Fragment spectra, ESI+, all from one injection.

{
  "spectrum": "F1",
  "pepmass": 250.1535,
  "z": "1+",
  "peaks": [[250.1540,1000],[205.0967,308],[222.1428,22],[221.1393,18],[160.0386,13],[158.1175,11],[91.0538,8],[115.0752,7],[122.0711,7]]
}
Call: Tentative composition C13H20N3O2+. Elutes at 0.7 min.
Peak formulas, by exact mass: m/z 205.0967 C11H13N2O2+ (loss of C2H7N); m/z 250.1540 C13H20N3O2+ (precursor)

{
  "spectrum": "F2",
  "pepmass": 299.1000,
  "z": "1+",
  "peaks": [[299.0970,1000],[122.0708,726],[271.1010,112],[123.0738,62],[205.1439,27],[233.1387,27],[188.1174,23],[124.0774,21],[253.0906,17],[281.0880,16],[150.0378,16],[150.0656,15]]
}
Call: Small ions: 122.0708 C6H8N3+. Candidate ion formulas, none certain: C11H16ClN6O2+ 0.29. Elutes at 0.9 min.

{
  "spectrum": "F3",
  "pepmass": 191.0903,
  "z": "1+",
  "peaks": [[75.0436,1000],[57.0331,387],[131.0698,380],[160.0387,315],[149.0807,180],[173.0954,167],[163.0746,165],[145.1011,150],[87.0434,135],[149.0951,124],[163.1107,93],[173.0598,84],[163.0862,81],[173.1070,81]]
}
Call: Losses from the precursor: C2H2O to 149.0807, C2H4O2 to 131.0698. Candidate ion formulas, none certain: C8H15O5+ 0.62. If right, neutral C8H14O5, [M+H]+. Under C8H15O5+: peaks explained: 149.0807 C6H13O4+, 131.0698 C6H11O3+, 87.0434 C4H7O2+, 75.0436 C3H7O2+, 57.0331 C3H5O+. Elutes at 1.1 min.

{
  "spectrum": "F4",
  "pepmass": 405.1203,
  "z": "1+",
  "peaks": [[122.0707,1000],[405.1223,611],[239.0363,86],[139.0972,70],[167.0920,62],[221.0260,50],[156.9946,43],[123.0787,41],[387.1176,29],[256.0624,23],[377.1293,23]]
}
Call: Small ions: 167.0920 C7H11N4O+, 139.0972 C6H11N4+, 122.0707 C6H8N3+. Elutes at 1.2 min.

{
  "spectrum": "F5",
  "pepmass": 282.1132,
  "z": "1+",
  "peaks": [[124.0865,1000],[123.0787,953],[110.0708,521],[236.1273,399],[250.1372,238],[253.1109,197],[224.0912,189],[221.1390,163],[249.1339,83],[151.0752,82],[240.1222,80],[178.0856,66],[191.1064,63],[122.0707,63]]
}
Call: Small ions: 124.0865 C6H10N3+, 110.0708 C5H8N3+. Elutes at 1.6 min.

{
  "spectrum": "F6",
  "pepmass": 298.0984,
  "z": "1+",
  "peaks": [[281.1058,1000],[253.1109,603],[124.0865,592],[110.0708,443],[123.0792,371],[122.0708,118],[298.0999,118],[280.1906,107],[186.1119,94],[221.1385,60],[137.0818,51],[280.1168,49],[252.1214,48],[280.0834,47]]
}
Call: Small ions: 137.0818 C6H9N4+, 124.0865 C6H10N3+, 110.0708 C5H8N3+. Elutes at 1.6 min.

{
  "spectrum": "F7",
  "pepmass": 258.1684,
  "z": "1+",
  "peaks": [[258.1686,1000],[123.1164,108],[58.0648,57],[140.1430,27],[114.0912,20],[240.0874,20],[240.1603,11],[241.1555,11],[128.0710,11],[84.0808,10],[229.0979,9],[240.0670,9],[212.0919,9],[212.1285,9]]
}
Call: C13H24NO4+; most likely C13H23NO4 as [M+H]+. No structure assigned. Elutes at 1.7 min.
Possible structures for C13H23NO4 [M+H]+ (probability): 0.12 4-oxo-4-(2,2,6,6-tetramethylpiperidin-4-yl)oxybutanoic acid, CC1(C)CC(OC(=O)CCC(=O)O)CC(C)(C)N1; 0.06 COC(=O)CC(=O)OC1CC(C)(C)NC(C)(C)C1; 0.82 other
Peak formulas, by exact mass: m/z 58.0648 C3H8N+; m/z 84.0808 C5H10N+; m/z 114.0912 C6H12NO+; m/z 123.1164 C9H15+; m/z 128.0710 C6H10NO2+; m/z 140.1430 C9H18N+; m/z 258.1686 C13H24NO4+ (precursor)

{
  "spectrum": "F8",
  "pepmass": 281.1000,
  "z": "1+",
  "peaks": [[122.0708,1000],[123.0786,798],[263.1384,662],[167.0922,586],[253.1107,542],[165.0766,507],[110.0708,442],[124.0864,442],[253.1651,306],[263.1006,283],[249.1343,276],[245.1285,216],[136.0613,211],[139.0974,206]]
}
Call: Small ions: 167.0922 C7H11N4O+, 139.0974 C6H11N4+, 136.0613 C5H6N5+, 124.0864 C6H10N3+, 122.0708 C6H8N3+, 110.0708 C5H8N3+. Elutes at 1.8 min.

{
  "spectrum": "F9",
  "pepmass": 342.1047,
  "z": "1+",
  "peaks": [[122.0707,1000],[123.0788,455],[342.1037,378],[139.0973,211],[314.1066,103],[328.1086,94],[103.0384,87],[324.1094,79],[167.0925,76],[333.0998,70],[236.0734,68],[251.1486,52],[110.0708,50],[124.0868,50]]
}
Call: Small ions: 167.0925 C7H11N4O+, 139.0973 C6H11N4+, 124.0868 C6H10N3+, 122.0707 C6H8N3+, 110.0708 C5H8N3+, 103.0384 C4H7O3+. Elutes at 2.9 min.

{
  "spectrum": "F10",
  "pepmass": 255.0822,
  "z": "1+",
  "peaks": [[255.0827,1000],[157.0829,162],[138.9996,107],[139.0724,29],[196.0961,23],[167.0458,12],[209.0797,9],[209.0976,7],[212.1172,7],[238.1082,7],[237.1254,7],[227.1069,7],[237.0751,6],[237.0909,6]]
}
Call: C10H16NaO6+; most likely C10H16O6 as [M+Na]+. No structure assigned. A better scan would help confirm this. Elutes at 3.7 min.
Peak formulas, by exact mass: m/z 138.9996 C4H4NaO4+; m/z 139.0724 C6H12NaO2+; m/z 157.0829 C6H14NaO3+ (loss of C4H2O3); m/z 255.0827 C10H16NaO6+ (precursor)

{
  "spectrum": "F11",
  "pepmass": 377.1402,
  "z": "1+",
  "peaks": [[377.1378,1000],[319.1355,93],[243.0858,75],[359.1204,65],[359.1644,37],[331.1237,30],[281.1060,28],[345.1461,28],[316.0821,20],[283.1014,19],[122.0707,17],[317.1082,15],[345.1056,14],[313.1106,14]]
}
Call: Small ions: 122.0707 C6H8N3+. Elutes at 4.2 min.

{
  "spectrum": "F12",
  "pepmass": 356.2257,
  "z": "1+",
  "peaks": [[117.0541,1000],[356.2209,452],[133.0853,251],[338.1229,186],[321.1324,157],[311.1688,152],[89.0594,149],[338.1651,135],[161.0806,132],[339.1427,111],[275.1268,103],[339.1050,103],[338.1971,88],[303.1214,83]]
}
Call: C15H34NO8+; most likely C15H30O8 as [M+NH4]+. No structure assigned. Elutes at 4.7 min.
Possible structures for C15H30O8 [M+NH4]+ (probability): 0.10 CCOCCOCCOCCOCCOCCOCC(=O)OC; 0.03 CCOC(=O)CCOCCOCCOCCOCCOCCO; 0.87 other
Peak formulas, by exact mass: m/z 89.0594 C4H9O2+; m/z 117.0541 C5H9O3+; m/z 133.0853 C6H13O3+; m/z 161.0806 C7H13O4+; m/z 311.1688 C13H27O8+ (loss of C2H7N)

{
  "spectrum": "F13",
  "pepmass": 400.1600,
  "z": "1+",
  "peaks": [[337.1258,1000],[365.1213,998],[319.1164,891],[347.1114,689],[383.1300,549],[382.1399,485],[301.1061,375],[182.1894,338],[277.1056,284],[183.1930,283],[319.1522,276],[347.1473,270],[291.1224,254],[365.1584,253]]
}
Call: The ion is C18H26NO9+. Elutes at 4.9 min.
Peak formulas, by exact mass: m/z 277.1056 C15H17O5+; m/z 291.1224 C16H19O5+; m/z 301.1061 C17H17O5+ (loss of CH9NO4); m/z 319.1164 C17H19O6+ (loss of CH7NO3); m/z 347.1114 C18H19O7+ (loss of 2 H2O + NH3); m/z 365.1213 C18H21O8+ (loss of H2O + NH3)

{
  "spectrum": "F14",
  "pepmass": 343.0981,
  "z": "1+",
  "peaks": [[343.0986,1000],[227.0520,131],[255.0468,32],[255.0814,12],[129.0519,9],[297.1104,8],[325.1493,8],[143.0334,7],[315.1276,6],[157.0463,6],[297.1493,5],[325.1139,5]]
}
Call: C13H20NaO9+; most likely C13H20O9 as [M+Na]+. No structure assigned. Elutes at 5.2 min.
Peak formulas, by exact mass: m/z 129.0519 C4H10NaO3+; m/z 143.0334 C6H7O4+; m/z 157.0463 C5H10NaO4+; m/z 227.0520 C8H12NaO6+; m/z 255.0468 C9H12NaO7+ (loss of C4H8O2); m/z 343.0986 C13H20NaO9+ (precursor)

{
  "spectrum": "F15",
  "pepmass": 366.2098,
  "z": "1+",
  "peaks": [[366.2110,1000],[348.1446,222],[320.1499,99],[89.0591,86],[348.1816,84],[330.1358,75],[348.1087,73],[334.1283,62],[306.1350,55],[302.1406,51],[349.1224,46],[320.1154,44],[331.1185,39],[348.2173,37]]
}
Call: Small ions: 89.0591 C4H9O2+. Elutes at 5.4 min.

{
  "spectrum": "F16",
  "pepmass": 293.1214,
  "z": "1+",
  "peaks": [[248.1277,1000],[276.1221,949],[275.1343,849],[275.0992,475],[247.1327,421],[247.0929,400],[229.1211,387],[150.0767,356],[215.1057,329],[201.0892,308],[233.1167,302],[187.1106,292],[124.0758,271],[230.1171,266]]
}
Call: The ion is C12H21O8+. Another ion of the same compound would help confirm this. Elutes at 5.7 min.

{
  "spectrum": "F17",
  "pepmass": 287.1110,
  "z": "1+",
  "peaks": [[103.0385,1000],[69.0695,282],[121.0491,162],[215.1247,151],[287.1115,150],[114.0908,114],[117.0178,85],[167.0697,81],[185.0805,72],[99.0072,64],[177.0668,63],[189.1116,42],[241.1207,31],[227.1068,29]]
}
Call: Small ions: 121.0491 C4H9O4+, 117.0178 C4H5O4+, 114.0908 C6H12NO+, 103.0385 C4H7O3+, 99.0072 C4H3O3+, 69.0695 C5H9+. Elutes at 6.3 min.

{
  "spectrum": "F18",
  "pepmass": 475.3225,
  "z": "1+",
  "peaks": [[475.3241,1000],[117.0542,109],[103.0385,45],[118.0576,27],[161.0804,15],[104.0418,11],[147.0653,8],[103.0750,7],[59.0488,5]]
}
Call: [M+Na]+ of C24H44N4O4; best candidate, uncertain: O=C1CCCCC(=O)NCCCCCCNC(=O)CCCCC(=O)NCCCCCCN1. Class: Lactams. Another ion of the same compound would help confirm this. Elutes at 6.5 min.
Peak formulas, by exact mass: m/z 59.0488 C3H7O+; m/z 103.0385 C4H7O3+; m/z 103.0750 C5H11O2+; m/z 117.0542 C5H9O3+; m/z 161.0804 C7H13O4+; m/z 475.3241 C24H44N4NaO4+ (precursor)

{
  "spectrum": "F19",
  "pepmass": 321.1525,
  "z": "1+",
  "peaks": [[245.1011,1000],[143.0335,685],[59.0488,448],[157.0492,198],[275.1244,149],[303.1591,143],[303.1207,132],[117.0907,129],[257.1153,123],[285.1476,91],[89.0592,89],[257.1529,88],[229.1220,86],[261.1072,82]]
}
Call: [M+H]+ of C14H24O8; a weak lead is bis[2-(2-methoxyethoxy)ethyl] (Z)-but-2-enedioate, COCCOCCOC(=O)C=CC(=O)OCCOCCOC or something close to it. Elutes at 6.7 min.
Possible structures for C14H24O8 [M+H]+ (probability): 0.16 bis[2-(2-methoxyethoxy)ethyl] (Z)-but-2-enedioate, COCCOCCOC(=O)C=CC(=O)OCCOCCOC; 0.84 other
Peak formulas, by exact mass: m/z 59.0488 C3H7O+; m/z 89.0592 C4H9O2+; m/z 117.0907 C6H13O2+; m/z 143.0335 C6H7O4+; m/z 157.0492 C7H9O4+; m/z 245.1011 C11H17O6+ (loss of C3H8O2)

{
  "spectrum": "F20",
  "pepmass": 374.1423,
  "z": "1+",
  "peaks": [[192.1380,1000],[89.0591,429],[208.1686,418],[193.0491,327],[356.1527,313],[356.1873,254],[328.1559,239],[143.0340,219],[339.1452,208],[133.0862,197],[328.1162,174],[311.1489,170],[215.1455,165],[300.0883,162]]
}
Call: Tentative composition C16H24NO9+. Another ion of the same compound would help confirm this. Elutes at 7.5 min.
Peak formulas, by exact mass: m/z 89.0591 C4H9O2+; m/z 133.0862 C6H13O3+; m/z 143.0340 C6H7O4+; m/z 192.1380 C12H18NO+; m/z 193.0491 C10H9O4+; m/z 208.1686 C13H22NO+

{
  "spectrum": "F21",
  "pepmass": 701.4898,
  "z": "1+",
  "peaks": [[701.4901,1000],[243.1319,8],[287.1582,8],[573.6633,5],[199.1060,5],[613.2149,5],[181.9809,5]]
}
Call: [M+Na]+ of C36H66N6O6; best candidate, uncertain: O=C1CCCCCNC(=O)CCCCCNC(=O)CCCCCNC(=O)CCCCCNC(=O)CCCCCNC(=O)CCCCCN1. Another ion of the same compound would help confirm this. Elutes at 7.7 min.
Peak formulas, by exact mass: m/z 181.9809 C3HN3NaO5+; m/z 199.1060 C7H13N5O2+•; m/z 243.1319 C10H16N6Na+; m/z 701.4901 C36H66N6NaO6+ (precursor)

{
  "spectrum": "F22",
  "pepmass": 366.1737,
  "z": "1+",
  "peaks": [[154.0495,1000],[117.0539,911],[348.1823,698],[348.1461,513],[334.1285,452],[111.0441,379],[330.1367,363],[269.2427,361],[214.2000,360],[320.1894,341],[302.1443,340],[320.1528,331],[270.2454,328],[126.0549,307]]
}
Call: Tentative composition C15H28NO9+. Another ion of the same compound would help confirm this. Elutes at 7.7 min.

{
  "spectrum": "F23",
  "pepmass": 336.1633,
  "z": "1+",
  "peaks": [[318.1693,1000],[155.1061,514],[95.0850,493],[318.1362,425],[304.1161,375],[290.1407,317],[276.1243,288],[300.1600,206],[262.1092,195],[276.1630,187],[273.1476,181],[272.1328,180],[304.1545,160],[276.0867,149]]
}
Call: The ion is C14H26NO8+. Another ion of the same compound would help confirm this. Elutes at 8.3 min.

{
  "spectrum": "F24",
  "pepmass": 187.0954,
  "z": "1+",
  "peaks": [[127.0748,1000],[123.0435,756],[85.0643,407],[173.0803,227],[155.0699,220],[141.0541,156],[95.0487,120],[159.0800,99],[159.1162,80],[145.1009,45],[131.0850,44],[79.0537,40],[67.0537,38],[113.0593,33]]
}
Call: C9H15O4+; most likely C9H14O4 as [M+H]+. No structure assigned. Elutes at 8.6 min.
Peak formulas, by exact mass: m/z 79.0537 C6H7+; m/z 85.0643 C5H9O+; m/z 95.0487 C6H7O+ (loss of C3H8O3); m/z 123.0435 C7H7O2+ (loss of C2H8O2); m/z 127.0748 C7H11O2+ (loss of C2H4O2); m/z 141.0541 C7H9O3+ (loss of C2H6O); m/z 155.0699 C8H11O3+ (loss of CH4O); m/z 173.0803 C8H13O4+ (loss of CH2)

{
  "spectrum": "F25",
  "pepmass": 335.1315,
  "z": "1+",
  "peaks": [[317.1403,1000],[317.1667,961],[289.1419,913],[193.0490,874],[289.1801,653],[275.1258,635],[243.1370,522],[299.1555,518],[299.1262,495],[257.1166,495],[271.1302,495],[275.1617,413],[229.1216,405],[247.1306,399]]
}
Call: Probably not a sample metabolite as such: calcium adduct ion, CaC15H25N3OS+. Elutes at 9.2 min.

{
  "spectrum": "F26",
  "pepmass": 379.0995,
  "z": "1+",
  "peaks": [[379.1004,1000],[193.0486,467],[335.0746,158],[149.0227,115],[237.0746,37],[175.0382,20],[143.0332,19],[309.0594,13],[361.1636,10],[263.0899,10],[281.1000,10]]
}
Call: Tentative composition C18H19O9+. Elutes at 9.4 min.
Peak formulas, by exact mass: m/z 143.0332 C6H7O4+; m/z 149.0227 C8H5O3+; m/z 175.0382 C10H7O3+; m/z 193.0486 C10H9O4+; m/z 237.0746 C12H13O5+; m/z 335.0746 C16H15O8+ (loss of C2H4O); m/z 379.1004 C18H19O9+ (precursor)

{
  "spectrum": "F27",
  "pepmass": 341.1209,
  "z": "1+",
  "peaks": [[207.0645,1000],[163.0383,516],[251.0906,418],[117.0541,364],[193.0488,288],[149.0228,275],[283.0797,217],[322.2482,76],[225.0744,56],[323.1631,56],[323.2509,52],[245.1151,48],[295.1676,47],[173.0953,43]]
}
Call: Candidate ion formulas, none certain: C16H21O8+ 0.79. If right, neutral C16H20O8, [M+H]+. Under C16H21O8+: main product ions: 283.0797 C13H15O7+, 251.0906 C13H15O5+, 225.0744 C11H13O5+, 207.0645 C11H11O4+, 193.0488 C10H9O4+, 173.0953 C12H13O+, 163.0383 C9H7O3+, 149.0228 C8H5O3+, 117.0541 C5H9O3+. Elutes at 10.0 min.

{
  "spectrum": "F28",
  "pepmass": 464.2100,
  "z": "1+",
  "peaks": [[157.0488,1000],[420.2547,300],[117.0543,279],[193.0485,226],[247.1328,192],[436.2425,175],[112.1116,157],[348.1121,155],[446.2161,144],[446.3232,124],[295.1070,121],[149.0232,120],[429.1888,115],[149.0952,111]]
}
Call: Tentative composition C20H34NO11+. Elutes at 10.6 min.
Peak formulas, by exact mass: m/z 117.0543 C5H9O3+; m/z 149.0232 C8H5O3+; m/z 149.0952 C10H13O+; m/z 157.0488 C7H9O4+; m/z 193.0485 C10H9O4+; m/z 247.1328 C15H19O3+

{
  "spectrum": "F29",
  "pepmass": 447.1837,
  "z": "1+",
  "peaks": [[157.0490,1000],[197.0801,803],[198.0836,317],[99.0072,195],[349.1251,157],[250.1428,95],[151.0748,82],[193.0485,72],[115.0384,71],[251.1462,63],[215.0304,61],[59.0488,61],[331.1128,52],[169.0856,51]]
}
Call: Tentative composition C20H31O11+. Another ion of the same compound would help confirm this. Elutes at 10.6 min.
Peak formulas, by exact mass: m/z 59.0488 C3H7O+; m/z 99.0072 C4H3O3+; m/z 115.0384 C5H7O3+; m/z 151.0748 C9H11O2+; m/z 157.0490 C7H9O4+; m/z 169.0856 C9H13O3+; m/z 193.0485 C10H9O4+; m/z 197.0801 C10H13O4+

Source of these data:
Source given for the study: environmental samples
Instrument: LTQ Orbitrap Elite
Preparation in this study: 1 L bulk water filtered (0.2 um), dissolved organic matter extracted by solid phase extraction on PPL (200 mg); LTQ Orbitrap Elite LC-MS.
Extract: solid phase extraction, PPL 200 mg
Material: bulk seawater dissolved organic matter
Dataset: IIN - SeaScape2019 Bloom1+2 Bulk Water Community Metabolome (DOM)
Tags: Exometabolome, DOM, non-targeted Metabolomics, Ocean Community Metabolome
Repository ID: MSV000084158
